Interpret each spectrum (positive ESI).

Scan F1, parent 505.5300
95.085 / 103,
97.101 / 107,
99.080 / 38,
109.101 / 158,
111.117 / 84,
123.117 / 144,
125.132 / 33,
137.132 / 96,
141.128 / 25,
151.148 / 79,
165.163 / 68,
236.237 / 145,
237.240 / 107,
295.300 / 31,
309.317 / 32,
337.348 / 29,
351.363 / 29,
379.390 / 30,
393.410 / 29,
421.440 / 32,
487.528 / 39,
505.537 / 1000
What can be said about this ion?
Likely formula C35H68O ([M+H]+, ion C35H69O+). It comes off at 66.1 min.
Ranked candidates for C35H68O [M+H]+: pentatriacont-26-en-2-one, CCCCCCCCC=CCCCCCCCCCCCCCCCCCCCCCCCC(C)=O 7%; pentatriacont-9-en-18-one, CCCCCCCCC=CCCCCCCCC(=O)CCCCCCCCCCCCCCCCC 6%; other 87%
Peaks: 95.085 = C7H11+; 97.101 = C7H13+; 99.080 = C6H11O+; 109.101 = C8H13+; 111.117 = C8H15+; 123.117 = C9H15+; 125.132 = C9H17+; 137.132 = C10H17+; 141.128 = C9H17O+; 151.148 = C11H19+; 165.163 = C12H21+; 295.300 = C20H39O+; 337.348 = C23H45O+; 351.363 = C24H47O+; 393.410 = C27H53O+; 421.440 = C29H57O+; 505.537 = C35H69O+ (precursor)

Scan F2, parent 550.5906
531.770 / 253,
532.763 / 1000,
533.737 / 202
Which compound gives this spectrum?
Best ion formula, uncertain: C37H76NO+. It comes off at 66.1 min.

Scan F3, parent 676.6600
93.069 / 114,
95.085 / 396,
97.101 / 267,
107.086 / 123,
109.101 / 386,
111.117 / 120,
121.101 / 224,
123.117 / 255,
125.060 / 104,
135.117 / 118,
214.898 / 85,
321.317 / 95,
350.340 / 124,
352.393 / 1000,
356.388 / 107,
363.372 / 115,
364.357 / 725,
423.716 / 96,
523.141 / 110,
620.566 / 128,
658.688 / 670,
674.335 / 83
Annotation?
Likely formula C44H85NO3 ([M+H]+, ion C44H86NO3+). Likely class: Sphingolipids. It comes off at 66.2 min.
Peaks: 93.069 = C7H9+; 95.085 = C7H11+; 97.101 = C7H13+; 107.086 = C8H11+; 109.101 = C8H13+; 111.117 = C8H15+; 121.101 = C9H13+; 123.117 = C9H15+; 125.060 = C7H9O2+; 135.117 = C10H15+; 350.340 = C23H44NO+; 352.393 = C24H50N+; 356.388 = C23H50NO+; 364.357 = C24H46NO+

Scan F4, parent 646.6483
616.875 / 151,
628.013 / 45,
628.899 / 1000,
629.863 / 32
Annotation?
Best ion formula, uncertain: C43H84NO2+. This scan alone may not settle the call. Some main peaks are unassigned, so the spectrum may be mixed. It comes off at 66.7 min.

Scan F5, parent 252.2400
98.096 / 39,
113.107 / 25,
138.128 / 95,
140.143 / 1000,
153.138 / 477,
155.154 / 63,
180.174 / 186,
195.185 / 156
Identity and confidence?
Unknown. It comes off at 66.1 min.

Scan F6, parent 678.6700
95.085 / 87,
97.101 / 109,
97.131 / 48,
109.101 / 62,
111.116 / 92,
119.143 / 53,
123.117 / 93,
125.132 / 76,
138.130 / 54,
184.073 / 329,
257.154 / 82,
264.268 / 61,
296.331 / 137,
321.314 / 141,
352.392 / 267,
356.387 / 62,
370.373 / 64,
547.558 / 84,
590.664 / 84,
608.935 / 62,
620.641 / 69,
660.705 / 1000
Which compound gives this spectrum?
By mass alone: 125.132 C9H17+, 123.117 C9H15+, 111.116 C8H15+, 109.101 C8H13+, 97.101 C7H13+, 95.085 C7H11+. It comes off at 66.0 min.

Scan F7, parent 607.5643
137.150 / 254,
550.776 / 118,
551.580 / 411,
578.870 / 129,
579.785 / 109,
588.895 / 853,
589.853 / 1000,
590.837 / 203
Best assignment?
Ion formula C39H75O4+; adduct and structure open. This scan alone may not settle the call. It comes off at 65.6 min.

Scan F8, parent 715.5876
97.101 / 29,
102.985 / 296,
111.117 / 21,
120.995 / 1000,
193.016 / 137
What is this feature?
Tentative formulas, best first: C42H83O6S+ (score 0.10, explains 100%). It comes off at 66.2 min.

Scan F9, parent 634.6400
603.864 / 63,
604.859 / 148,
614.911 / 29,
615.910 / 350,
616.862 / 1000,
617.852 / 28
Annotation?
Best ion formula, uncertain: C42H82NO2+. The selected precursor is its M+2 isotope peak. It comes off at 66.0 min.

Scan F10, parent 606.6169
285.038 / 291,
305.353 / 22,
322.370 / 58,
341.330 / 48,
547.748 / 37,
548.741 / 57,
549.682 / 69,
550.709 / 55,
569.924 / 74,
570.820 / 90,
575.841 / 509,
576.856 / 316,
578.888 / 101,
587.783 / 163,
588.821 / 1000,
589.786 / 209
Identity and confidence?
Best ion formula, uncertain: C40H80NO2+. This scan alone may not settle the call. It comes off at 66.5 min.

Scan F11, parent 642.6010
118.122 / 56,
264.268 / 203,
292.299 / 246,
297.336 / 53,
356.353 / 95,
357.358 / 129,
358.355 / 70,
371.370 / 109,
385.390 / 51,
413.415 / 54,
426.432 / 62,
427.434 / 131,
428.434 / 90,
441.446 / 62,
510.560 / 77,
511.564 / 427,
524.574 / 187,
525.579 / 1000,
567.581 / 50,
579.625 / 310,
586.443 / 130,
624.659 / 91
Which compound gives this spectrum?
Best ion formula, uncertain: C39H80NO5+. It comes off at 65.6 min.

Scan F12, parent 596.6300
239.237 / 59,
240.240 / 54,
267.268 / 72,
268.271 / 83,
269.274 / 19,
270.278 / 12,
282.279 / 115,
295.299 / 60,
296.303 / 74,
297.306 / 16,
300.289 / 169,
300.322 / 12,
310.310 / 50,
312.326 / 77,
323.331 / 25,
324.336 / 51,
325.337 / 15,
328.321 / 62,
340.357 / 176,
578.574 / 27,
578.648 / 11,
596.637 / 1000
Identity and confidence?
Reads as inorganic or metal-containing ion. This scan alone may not settle the call. It comes off at 65.6 min.

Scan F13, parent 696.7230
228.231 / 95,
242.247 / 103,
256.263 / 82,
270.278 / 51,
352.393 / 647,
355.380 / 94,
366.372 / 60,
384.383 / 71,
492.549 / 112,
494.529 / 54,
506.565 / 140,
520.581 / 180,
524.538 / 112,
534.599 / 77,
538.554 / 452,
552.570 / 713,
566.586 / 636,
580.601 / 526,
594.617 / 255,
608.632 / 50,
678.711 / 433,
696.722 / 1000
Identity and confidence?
Reads as inorganic or metal-containing ion. It comes off at 66.1 min.

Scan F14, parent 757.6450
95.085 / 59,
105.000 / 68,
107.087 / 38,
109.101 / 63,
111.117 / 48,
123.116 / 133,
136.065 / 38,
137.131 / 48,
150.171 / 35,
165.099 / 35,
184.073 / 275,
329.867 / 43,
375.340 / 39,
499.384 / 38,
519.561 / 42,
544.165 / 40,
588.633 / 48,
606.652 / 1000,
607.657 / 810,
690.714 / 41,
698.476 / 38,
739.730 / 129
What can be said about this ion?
By mass alone: 123.116 C9H15+, 109.101 C8H13+, 95.085 C7H11+. It comes off at 66.2 min.

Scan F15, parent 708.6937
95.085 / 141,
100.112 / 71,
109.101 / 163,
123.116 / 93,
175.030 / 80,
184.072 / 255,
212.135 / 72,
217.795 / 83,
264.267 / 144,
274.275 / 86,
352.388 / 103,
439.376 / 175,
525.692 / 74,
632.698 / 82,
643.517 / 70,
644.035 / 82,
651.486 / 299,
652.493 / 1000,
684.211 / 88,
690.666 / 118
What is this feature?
By mass alone: 123.116 C9H15+, 109.101 C8H13+, 100.112 C6H14N+, 95.085 C7H11+. It comes off at 66.0 min.

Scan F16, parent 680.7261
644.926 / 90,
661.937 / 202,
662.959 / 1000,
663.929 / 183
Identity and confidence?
Reads as inorganic or metal-containing ion. It comes off at 66.3 min.

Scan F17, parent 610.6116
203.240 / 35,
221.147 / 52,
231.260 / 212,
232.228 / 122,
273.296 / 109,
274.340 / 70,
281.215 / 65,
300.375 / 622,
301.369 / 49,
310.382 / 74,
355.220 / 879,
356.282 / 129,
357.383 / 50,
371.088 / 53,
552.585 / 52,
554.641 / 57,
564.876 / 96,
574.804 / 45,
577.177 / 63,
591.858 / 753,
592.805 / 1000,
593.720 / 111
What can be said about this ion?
Ion formula C39H80NO3+; adduct and structure open. This scan alone may not settle the call. It comes off at 66.5 min.

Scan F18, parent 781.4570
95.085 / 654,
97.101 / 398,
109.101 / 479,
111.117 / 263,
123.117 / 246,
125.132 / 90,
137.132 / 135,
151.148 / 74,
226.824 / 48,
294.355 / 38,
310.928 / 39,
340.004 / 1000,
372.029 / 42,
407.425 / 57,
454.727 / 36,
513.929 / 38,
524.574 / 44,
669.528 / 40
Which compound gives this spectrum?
By mass alone: 151.148 C11H19+, 137.132 C10H17+, 125.132 C9H17+, 123.117 C9H15+, 111.117 C8H15+, 109.101 C8H13+, 97.101 C7H13+, 95.085 C7H11+. It comes off at 66.3 min.

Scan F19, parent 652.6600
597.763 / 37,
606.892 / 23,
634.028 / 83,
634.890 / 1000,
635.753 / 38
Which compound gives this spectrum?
Ion formula C42H86NO3+; adduct and structure open. This scan alone may not settle the call. It comes off at 66.8 min.

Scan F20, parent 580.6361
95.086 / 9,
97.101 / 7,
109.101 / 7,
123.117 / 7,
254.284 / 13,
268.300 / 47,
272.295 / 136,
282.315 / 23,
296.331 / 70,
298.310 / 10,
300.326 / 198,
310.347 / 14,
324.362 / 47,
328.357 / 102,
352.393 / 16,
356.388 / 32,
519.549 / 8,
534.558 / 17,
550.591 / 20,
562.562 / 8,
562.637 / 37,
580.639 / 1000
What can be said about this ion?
Likely formula C39H81NO ([M+H]+, ion C39H82NO+). It comes off at 66.7 min.
Peaks: 95.086 = C7H11+; 254.284 = C17H36N+; 268.300 = C18H38N+; 272.295 = C17H38NO+; 282.315 = C19H40N+; 296.331 = C20H42N+; 298.310 = C19H40NO+; 300.326 = C19H42NO+; 310.347 = C21H44N+; 324.362 = C22H46N+; 328.357 = C21H46NO+; 352.393 = C24H50N+; 356.388 = C23H50NO+; 550.591 = C37H76NO+; 580.639 = C39H82NO+ (precursor)

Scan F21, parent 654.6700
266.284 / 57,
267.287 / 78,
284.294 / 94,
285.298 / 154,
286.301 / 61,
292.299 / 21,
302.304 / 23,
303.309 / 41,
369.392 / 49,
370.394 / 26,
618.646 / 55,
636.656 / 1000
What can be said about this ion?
Reads as inorganic or metal-containing ion. This scan alone may not settle the call. It comes off at 66.5 min.

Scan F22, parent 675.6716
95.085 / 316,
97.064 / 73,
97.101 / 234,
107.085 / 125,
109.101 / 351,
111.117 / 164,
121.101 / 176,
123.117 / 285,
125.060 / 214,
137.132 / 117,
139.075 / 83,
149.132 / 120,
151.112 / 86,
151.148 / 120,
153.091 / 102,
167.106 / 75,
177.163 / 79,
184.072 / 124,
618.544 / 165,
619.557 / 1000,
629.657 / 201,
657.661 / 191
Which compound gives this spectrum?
Neutral losses: H2O to 657.661. By mass alone: 151.148 C11H19+, 151.112 C10H15O+, 149.132 C11H17+, 137.132 C10H17+, 123.117 C9H15+, 121.101 C9H13+, 111.117 C8H15+, 109.101 C8H13+, 107.085 C8H11+, 97.101 C7H13+, 95.085 C7H11+. It comes off at 66.5 min.

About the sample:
Organism or sample type: Homo sapiens
Mass spectrometer: LTQ Orbitrap Velos
Sample metadata: treatment: icMERS-CoV infection; material: primary human airway epithelial cells; time: 48 h; method: lipidomics LC-MS/MS positive mode, HSS T3 column, LTQ Orbitrap Velos
Project: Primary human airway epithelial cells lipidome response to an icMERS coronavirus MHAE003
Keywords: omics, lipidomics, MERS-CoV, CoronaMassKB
